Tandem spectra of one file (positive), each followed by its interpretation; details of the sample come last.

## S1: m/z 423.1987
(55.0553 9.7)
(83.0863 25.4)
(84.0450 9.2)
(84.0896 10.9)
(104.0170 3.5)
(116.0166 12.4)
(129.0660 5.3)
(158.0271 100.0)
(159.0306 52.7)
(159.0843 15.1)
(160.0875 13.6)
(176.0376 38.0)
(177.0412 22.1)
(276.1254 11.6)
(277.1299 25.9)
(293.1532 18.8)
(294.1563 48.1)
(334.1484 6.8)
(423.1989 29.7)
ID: Precursor loses C5H7NO3 to 294.1563. Low-mass fragments fit 160.0875 C9H10N3+, 129.0660 C5H9N2O2+, 84.0450 C4H6NO+. CE 27.5.

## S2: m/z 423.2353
(53.9363 0.5)
(81.0704 1.3) "C6H9+"
(95.0862 3.1) "C7H11+"
(107.0860 0.7) "C8H11+"
(109.1016 2.7) "C8H13+"
(119.0860 0.8) "C9H11+"
(121.1013 1.3) "C9H13+"
(123.1168 0.9) "C9H15+"
(131.0838 0.6)
(135.1174 1.3) "C10H15+"
(147.1165 0.7) "C11H15+"
(161.1318 0.9) "C12H17+"
(173.1335 0.8) "C13H17+"
(175.1490 0.9) "C13H19+"
(201.1646 0.8) "C15H21+"
(248.0251 0.6)
(265.0808 0.7)
(295.1507 0.7)
(335.1822 1.4)
(357.1555 0.7)
(391.2579 4.6)
(423.2352 100.0) "precursor"
ID: Best ion formula, uncertain: C21H36NaO7+. Estimated probability 0.64. CE 27.5.

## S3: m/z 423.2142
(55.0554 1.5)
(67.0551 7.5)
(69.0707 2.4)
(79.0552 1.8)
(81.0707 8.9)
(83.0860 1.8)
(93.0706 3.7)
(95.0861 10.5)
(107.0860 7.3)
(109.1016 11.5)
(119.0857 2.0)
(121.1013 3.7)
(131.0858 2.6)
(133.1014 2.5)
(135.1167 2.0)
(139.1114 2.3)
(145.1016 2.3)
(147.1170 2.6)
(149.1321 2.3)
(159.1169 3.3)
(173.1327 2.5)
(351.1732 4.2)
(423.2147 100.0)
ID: Low-mass fragments fit 173.1327 C13H17+, 159.1169 C12H15+, 147.1170 C11H15+, 145.1016 C11H13+, 135.1167 C10H15+, 133.1014 C10H13+, 131.0858 C10H11+, 121.1013 C9H13+, 119.0857 C9H11+, 109.1016 C8H13+, 107.0860 C8H11+, 95.0861 C7H11+, 83.0860 C6H11+. CE 27.5.

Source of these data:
Source given for the study: Astragalus membranaceus
Instrument: Q Exactive
Data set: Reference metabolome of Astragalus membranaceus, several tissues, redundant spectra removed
